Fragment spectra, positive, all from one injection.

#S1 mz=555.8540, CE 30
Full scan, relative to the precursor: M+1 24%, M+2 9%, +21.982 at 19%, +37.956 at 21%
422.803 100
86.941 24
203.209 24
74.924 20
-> Likely inorganic or metal-containing ion. Observed at 2498 s.

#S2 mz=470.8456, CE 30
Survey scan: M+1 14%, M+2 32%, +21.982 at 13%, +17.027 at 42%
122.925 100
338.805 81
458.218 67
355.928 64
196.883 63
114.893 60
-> Likely inorganic or metal-containing ion. Observed at 2498 s.

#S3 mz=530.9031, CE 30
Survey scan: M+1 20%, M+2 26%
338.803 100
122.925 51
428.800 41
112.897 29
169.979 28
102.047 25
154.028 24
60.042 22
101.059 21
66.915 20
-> Likely inorganic or metal-containing ion. Observed at 2498 s.

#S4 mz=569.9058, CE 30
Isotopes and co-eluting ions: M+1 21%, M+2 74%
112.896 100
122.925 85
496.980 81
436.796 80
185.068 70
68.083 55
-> Likely inorganic or metal-containing ion. Observed at 2500 s.

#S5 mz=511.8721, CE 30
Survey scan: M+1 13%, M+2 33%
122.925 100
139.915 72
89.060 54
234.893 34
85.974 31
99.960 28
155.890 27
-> Likely inorganic or metal-containing ion. Observed at 2500 s.

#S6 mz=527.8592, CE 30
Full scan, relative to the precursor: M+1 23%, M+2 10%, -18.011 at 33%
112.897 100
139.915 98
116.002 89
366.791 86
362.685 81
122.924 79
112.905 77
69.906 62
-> Likely inorganic or metal-containing ion. Observed at 2500 s.

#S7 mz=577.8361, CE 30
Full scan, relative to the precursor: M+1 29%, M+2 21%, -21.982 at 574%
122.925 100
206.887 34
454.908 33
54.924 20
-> Likely inorganic or metal-containing ion. Observed at 2500 s.

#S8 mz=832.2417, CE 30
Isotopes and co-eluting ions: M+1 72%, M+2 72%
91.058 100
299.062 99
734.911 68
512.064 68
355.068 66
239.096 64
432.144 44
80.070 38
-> Likely siloxane background ion. A better scan would help confirm this. Observed at 2504 s.

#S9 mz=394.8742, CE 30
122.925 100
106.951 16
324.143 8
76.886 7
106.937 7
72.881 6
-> Likely inorganic or metal-containing ion. Observed at 2504 s.

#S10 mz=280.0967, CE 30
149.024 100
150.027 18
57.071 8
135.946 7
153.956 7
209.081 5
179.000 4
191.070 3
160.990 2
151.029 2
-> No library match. Tentative formulas, best first: C17H14NO3+, score 0.61. If right, neutral C17H13NO3, [M+H]+. The spectrum may be mixed. Observed at 2506 s.

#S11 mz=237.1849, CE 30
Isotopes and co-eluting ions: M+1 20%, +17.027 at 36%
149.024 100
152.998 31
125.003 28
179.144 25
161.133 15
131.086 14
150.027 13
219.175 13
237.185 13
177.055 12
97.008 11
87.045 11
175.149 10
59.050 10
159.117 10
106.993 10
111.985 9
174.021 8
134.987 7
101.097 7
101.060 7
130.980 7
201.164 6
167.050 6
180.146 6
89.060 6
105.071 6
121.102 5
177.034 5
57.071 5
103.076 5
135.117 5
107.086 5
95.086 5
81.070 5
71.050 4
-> Likely formula C15H24O2 ([M+H]+, ion C15H25O2+). Much of the strong signal is not assigned to this ion. Observed at 2507 s.

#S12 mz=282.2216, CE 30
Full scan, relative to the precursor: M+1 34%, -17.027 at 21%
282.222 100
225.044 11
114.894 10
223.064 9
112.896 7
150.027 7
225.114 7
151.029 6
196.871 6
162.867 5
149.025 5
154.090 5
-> Likely siloxane background ion. Observed at 2509 s.

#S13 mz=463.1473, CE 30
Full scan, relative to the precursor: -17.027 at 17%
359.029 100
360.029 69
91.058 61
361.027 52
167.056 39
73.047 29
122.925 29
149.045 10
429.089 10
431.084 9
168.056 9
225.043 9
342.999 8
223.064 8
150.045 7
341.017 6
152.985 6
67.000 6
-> Likely siloxane background ion. Observed at 2513 s.

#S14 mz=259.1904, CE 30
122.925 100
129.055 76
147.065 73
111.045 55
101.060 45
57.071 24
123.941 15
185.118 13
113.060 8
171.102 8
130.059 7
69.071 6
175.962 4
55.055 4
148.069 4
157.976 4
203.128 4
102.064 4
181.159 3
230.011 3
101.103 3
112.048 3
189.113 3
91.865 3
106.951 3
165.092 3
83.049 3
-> The ion is C14H27O4+. The spectrum may be mixed. Observed at 2517 s.
Peaks: m/z 55.055 C4H7+ | m/z 57.071 C4H9+ | m/z 69.071 C5H9+ | m/z 101.060 C5H9O2+ | m/z 111.045 C6H7O2+ | m/z 113.060 C6H9O2+ | m/z 129.055 C6H9O3+ | m/z 147.065 C6H11O4+ | m/z 171.102 C9H15O3+ (C5H12O lost) | m/z 185.118 C10H17O3+ (C4H10O lost)

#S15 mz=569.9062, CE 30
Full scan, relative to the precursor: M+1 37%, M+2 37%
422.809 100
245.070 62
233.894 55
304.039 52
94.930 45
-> Likely inorganic or metal-containing ion. Observed at 2521 s.

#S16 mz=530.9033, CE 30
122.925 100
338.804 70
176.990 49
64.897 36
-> Likely inorganic or metal-containing ion. Observed at 2521 s.

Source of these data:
Study organism: Reticulitermes speratus
Acquired on: Q Exactive
Sample metadata: organism: Reticulitermes speratus; isolate: KF_MT548; tissue: King food
